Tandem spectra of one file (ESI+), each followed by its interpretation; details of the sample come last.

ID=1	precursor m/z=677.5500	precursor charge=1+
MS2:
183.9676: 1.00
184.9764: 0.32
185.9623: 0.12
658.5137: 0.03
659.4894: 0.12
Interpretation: Likely inorganic or metal-containing ion. Elutes at 15.9 min.

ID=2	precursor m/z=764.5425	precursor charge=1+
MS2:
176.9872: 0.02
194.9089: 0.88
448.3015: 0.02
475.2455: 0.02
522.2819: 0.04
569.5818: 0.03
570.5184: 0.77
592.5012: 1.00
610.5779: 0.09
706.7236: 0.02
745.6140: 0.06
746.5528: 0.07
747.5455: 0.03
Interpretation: Tentative composition C40H79NO10P+. A better scan would help confirm this. Elutes at 15.9 min.

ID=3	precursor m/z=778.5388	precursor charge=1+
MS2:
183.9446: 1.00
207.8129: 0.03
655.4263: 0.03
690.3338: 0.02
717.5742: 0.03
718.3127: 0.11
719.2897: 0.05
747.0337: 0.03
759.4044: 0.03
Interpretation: Tentative composition C44H77NO8P+. Some main peaks are unassigned, so the spectrum may be mixed. Elutes at 16.0 min.

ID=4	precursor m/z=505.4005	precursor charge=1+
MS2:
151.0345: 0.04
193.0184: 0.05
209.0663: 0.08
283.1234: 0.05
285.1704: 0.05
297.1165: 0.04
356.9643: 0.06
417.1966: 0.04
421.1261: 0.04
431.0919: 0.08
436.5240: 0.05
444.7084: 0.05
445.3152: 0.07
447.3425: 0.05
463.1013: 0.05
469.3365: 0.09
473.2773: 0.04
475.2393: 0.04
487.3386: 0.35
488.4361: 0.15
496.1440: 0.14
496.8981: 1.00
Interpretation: Ion formula C30H53N2O4+; adduct and structure open. A better scan would help confirm this. Some main peaks are unassigned, so the spectrum may be mixed. Elutes at 16.1 min.

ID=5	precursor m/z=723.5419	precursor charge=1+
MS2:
146.9821: 0.14 C2H5NaO4P+
500.4833: 0.03
518.4948: 0.03
540.4761: 1.00
541.4787: 0.18
664.4686: 0.41 C36H68NNaO6P+
665.4719: 0.08
723.5425: 0.04 C39H77N2NaO6P+ precursor
Interpretation: A weak lead: SM 34:2;O2, C39H77N2O6P, [M+Na]+. Elutes at 16.3 min.

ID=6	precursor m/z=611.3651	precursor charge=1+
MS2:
443.1777: 0.13 C28H28O3P+
499.2404: 1.00 C32H36O3P+
555.3033: 0.24 C36H44O3P+
Interpretation: Tentative composition C40H52O3P+. Class: Benzene and substituted derivatives. Elutes at 16.3 min.
Candidates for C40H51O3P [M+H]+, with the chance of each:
- CC(C)(C)c1ccc(OP(Oc2ccc(-c3ccccc3)cc2)Oc2ccc(C(C)(C)C)cc2C(C)(C)C)c(C(C)(C)C)c1 (in silico), p=0.10
- not listed, p=0.90

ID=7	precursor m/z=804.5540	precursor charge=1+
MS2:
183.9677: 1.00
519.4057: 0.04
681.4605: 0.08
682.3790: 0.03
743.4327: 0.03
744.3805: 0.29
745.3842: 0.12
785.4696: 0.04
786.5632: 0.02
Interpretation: Tentative composition C46H79NO8P+. A better scan would help confirm this. Some main peaks are unassigned, so the spectrum may be mixed. Elutes at 16.4 min.

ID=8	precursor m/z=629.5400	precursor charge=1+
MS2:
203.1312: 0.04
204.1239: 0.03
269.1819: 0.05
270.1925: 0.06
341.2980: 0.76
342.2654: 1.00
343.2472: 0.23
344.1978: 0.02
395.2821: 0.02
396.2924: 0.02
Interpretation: Tentative composition C41H71O4+. The selected precursor is its M+2 isotope peak. Elutes at 16.9 min.

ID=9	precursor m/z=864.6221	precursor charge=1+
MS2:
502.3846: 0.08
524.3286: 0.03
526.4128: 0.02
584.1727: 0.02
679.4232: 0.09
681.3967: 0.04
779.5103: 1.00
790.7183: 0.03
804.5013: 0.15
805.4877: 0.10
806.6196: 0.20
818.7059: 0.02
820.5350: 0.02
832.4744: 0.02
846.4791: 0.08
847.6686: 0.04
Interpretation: Tentative composition C46H90NO11S+. A better scan would help confirm this. Some main peaks are unassigned, so the spectrum may be mixed. Elutes at 17.4 min.

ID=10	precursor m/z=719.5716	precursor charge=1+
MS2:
184.0064: 1.00
184.8903: 0.03
595.4458: 0.14 C30H64N2O7P+
701.5444: 0.18
Interpretation: Probably SM 34:1;O3, C39H79N2O7P, as [M+H]+. A better scan would help confirm this. Elutes at 17.5 min.

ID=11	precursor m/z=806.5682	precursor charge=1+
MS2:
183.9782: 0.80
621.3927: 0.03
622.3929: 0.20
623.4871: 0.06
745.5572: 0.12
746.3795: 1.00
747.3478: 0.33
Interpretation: Tentative composition C46H81NO8P+. Some main peaks are unassigned, so the spectrum may be mixed. Elutes at 17.6 min.

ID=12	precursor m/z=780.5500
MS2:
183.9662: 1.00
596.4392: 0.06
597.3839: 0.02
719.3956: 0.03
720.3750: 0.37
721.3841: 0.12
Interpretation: Tentative composition C44H79NO8P+. A better scan would help confirm this. Some main peaks are unassigned, so the spectrum may be mixed. Elutes at 17.6 min.

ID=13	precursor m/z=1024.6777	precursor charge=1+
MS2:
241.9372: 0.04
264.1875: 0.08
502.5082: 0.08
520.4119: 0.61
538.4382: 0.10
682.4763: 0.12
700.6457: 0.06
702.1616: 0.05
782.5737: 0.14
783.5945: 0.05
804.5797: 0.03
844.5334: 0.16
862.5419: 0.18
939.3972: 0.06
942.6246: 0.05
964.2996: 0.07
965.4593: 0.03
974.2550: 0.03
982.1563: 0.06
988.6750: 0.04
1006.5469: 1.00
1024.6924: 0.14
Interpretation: Tentative composition C52H98NO18+. A better scan would help confirm this. Some main peaks are unassigned, so the spectrum may be mixed. Elutes at 17.7 min.

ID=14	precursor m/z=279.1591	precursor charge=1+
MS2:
149.0235: 1.00 C8H5O3+
Interpretation: C16H23O4+; most likely C16H22O4 as [M+H]+. No structure assigned. Class: Benzene and substituted derivatives. A better scan would help confirm this. Elutes at 17.9 min.
Candidates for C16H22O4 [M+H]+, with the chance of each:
- Dibutyl phthalate, CCCCOC(=O)c1ccccc1C(=O)OCCCC, p=0.25
- Diisobutyl phthalate, CC(C)COC(=O)c1ccccc1C(=O)OCC(C)C, p=0.07
- Octyl hydrogen phthalate, CCCCCCCCOC(=O)c1ccccc1C(=O)O, p=0.06
- not listed, p=0.62

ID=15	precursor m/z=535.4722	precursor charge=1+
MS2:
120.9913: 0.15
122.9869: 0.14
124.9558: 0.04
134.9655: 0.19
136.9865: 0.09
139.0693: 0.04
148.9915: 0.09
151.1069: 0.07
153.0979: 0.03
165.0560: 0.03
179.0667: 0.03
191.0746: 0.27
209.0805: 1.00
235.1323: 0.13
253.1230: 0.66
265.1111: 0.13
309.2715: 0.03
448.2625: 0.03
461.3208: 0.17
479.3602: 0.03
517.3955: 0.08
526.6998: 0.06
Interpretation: Tentative composition C34H63O4+. Elutes at 18.0 min.

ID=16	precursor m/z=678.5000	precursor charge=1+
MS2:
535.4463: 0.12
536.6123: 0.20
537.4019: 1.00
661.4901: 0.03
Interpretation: Tentative composition C44H69ClNO2+. A better scan would help confirm this. Some main peaks are unassigned, so the spectrum may be mixed. Elutes at 18.0 min.

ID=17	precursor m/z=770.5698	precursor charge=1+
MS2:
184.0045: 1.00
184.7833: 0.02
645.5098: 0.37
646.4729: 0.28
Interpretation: Tentative composition C43H81NO8P+. A better scan would help confirm this. Elutes at 18.1 min.

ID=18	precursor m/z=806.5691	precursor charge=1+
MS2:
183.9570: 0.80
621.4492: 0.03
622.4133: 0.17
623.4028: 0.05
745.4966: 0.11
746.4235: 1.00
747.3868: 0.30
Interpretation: Tentative composition C46H81NO8P+. Some main peaks are unassigned, so the spectrum may be mixed. Elutes at 18.5 min.

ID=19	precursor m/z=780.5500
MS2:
146.9820: 0.57 C2H5NaO4P+
184.0736: 0.03
465.2383: 0.03
575.5038: 0.30 C37H67O4+
597.4855: 1.00
721.4784: 0.68 C39H71NaO8P+
780.5516: 0.44 C42H80NNaO8P+ precursor
Interpretation: C42H80NNaO8P+; most likely C42H80NO8P as [M+Na]+. No structure assigned. Class: Glycerophospholipids. Elutes at 18.9 min.

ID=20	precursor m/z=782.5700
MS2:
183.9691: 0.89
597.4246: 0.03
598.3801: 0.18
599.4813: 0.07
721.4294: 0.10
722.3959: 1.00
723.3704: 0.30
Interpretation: Tentative composition C42H82NNaO8P+. A better scan would help confirm this. Some main peaks are unassigned, so the spectrum may be mixed. Elutes at 19.1 min.

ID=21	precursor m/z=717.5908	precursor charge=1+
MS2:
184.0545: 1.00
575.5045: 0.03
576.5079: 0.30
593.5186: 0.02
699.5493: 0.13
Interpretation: Ion formula C40H82N2O6P+; adduct and structure open. A better scan would help confirm this. Some main peaks are unassigned, so the spectrum may be mixed. Elutes at 19.3 min.

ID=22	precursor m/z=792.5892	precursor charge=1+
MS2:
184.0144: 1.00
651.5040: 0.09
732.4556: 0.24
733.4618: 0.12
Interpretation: Tentative composition C46H83NO7P+. Elutes at 19.4 min.

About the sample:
Organism or sample type: Homo sapiens
Mass spectrometer: LTQ Velos ETD
Method: LC-MS/MS lipidomics, positive mode
Clinical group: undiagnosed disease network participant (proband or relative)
Material: blood plasma
Title: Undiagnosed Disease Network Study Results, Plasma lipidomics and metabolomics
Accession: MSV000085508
